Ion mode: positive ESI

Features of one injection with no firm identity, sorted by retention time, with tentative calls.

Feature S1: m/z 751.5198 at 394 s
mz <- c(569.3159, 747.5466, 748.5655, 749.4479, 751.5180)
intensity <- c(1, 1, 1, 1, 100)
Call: Ion formula probably C37H76NaO13+. This ion alone may not settle the call.

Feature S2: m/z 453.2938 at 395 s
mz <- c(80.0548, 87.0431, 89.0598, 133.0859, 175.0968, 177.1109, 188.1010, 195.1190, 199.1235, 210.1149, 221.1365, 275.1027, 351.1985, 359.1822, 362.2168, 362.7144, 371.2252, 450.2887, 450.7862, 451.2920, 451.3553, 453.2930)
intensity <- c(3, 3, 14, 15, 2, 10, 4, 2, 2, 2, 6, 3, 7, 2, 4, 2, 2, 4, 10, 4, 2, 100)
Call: Fragments with one fitting formula: 133.0859 C6H13O3+, 89.0598 C4H9O2+. Formula: undetermined. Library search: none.

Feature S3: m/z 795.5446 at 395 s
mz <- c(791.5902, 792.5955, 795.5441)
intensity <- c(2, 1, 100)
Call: Ion formula probably C39H80NaO14+. This ion alone may not settle the call.

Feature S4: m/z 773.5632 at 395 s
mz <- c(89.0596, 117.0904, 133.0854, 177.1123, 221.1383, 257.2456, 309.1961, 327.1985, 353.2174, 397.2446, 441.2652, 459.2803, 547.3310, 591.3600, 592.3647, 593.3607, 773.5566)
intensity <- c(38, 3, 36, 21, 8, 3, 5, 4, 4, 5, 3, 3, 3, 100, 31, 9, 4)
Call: Ion formula probably C39H81O14+. A better scan would help confirm this. (p = 0.73).
Peak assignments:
  89.0596: C4H9O2+
  133.0854: C6H13O3+
  177.1123: C8H17O4+
  221.1383: C10H21O5+
  353.2174: C16H33O8+
  591.3600: C26H55O14+
  773.5566: precursor
Possible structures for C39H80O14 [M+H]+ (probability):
  CCCCCCCCCCCCCOCCOCCOCCOCCOCCOCCOCCOCCOCCOCCOCCOCCOCCO: 0.27
  none of these: 0.73

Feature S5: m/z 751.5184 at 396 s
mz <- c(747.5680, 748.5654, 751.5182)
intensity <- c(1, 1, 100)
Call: Ion formula probably C37H76NaO13+. This ion alone may not settle the call.

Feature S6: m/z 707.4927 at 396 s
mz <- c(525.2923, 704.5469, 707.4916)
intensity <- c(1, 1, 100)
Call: Ion formula probably C35H72NaO12+. This ion alone may not settle the call.

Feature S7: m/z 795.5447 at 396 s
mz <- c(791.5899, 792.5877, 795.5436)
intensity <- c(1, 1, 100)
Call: Ion formula probably C39H80NaO14+. This ion alone may not settle the call.

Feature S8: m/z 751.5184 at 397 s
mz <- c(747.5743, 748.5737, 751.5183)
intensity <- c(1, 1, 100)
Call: Ion formula probably C37H76NaO13+. This ion alone may not settle the call.

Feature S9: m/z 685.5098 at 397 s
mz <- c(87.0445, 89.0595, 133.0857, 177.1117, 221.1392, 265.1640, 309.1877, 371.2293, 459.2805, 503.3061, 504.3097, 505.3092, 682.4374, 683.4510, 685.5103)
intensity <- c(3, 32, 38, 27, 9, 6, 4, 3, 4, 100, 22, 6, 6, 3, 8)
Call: Likely formula C35H72O12 ([M+H]+, ion C35H73O12+). Class: Organooxygen compounds. (p = 0.86).
Peak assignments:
  89.0595: C4H9O2+
  133.0857: C6H13O3+
  177.1117: C8H17O4+
  265.1640: C12H25O6+
  503.3061: C22H47O12+
  685.5103: precursor
Possible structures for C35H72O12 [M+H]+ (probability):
  CCCCCCCCCCCCCOCCOCCOCCOCCOCCOCCOCCOCCOCCOCCOCCO: 0.13
  CCCCCCCCCCCC(C)OCCOCCOCCOCCOCCOCCOCCOCCOCCOCCOCCO (in silico): 0.08
  none of these: 0.79

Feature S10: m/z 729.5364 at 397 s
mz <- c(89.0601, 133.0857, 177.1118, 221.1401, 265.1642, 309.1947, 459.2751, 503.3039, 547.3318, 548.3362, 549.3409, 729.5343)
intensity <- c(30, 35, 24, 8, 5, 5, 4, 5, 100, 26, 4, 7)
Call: Likely formula C37H76O13 ([M+H]+, ion C37H77O13+). Class: Organooxygen compounds. (p = 0.83).
Peak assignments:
  89.0601: C4H9O2+
  133.0857: C6H13O3+
  177.1118: C8H17O4+
  265.1642: C12H25O6+
  503.3039: C22H47O12+
  547.3318: C24H51O13+
  729.5343: precursor
Possible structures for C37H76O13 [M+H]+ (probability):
  CCCCCCCCCCCC(C)OCCOCCOCCOCCOCCOCCOCCOCCOCCOCCOCCOCCO (in silico): 0.12
  CCCCCCCCCCCCCOCCOCCOCCOCCOCCOCCOCCOCCOCCOCCOCCOCCO: 0.08
  CCCCCCCC(CCCCC)OCCOCCOCCOCCOCCOCCOCCOCCOCCOCCOCCOCCO: 0.04
  CCCCCCC(CCCCC)COCCOCCOCCOCCOCCOCCOCCOCCOCCOCCOCCOCCO: 0.03
  none of these: 0.73

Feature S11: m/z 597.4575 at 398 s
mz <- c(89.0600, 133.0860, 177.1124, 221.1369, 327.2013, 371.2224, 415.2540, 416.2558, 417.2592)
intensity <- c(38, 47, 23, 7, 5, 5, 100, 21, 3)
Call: Likely formula C31H64O10 ([M+H]+, ion C31H65O10+). A better scan would help confirm this. (p = 0.91).
Peak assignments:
  89.0600: C4H9O2+
  133.0860: C6H13O3+
  177.1124: C8H17O4+
  221.1369: C10H21O5+
  327.2013: C14H31O8+
  415.2540: C18H39O10+
Possible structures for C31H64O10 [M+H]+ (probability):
  CCCCCCCCCCCCCOCCOCCOCCOCCOCCOCCOCCOCCOCCO: 0.18
  none of these: 0.82

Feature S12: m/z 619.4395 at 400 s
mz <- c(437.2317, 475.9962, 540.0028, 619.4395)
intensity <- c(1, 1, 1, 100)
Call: Composition C31H64NaO10+; not identified further. This ion alone may not settle the call.

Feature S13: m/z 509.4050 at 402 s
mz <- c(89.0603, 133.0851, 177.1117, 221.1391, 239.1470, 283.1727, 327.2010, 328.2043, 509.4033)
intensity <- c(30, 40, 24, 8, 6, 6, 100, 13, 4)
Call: Likely formula C27H56O8 ([M+H]+, ion C27H57O8+). (p = 0.87).
Peak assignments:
  327.2010: C14H31O8+
  509.4033: precursor
Possible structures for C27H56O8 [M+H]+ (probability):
  CCCCCCCCCCCCCOCCOCCOCCOCCOCCOCCOCCO: 0.27
  CC(C)CCCCCCCCCCOCCOCCOCCOCCOCCOCCOCCO: 0.11
  none of these: 0.62

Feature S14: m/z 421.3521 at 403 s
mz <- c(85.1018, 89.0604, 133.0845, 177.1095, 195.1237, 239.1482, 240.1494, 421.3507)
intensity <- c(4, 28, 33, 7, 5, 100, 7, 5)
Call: Likely formula C23H48O6 ([M+H]+, ion C23H49O6+). A better scan would help confirm this. (p = 0.73).
Peak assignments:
  239.1482: C10H23O6+
  421.3507: precursor
Possible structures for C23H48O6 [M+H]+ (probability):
  2-[2-[2-[2-(2-tridecoxyethoxy)ethoxy]ethoxy]ethoxy]ethanol, CCCCCCCCCCCCCOCCOCCOCCOCCOCCO: 0.28
  CCCCCCCOCCOCCOCCOCCOCCOCCCCCC: 0.04
  CCC(CCCCCCOCCOCCOCCOCCOCCO)CC(C)C: 0.03
  CCCCCCCCOCCOCCOCCOCCOCCOCCCCC: 0.03
  none of these: 0.62

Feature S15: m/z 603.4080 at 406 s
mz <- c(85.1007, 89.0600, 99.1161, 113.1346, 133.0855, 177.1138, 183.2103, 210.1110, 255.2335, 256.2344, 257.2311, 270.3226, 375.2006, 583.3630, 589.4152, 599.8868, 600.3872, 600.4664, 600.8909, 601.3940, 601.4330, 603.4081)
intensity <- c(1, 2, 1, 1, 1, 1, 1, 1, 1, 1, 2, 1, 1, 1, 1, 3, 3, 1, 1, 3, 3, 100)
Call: Ion formula probably C30H60NaO10+. This ion alone may not settle the call.
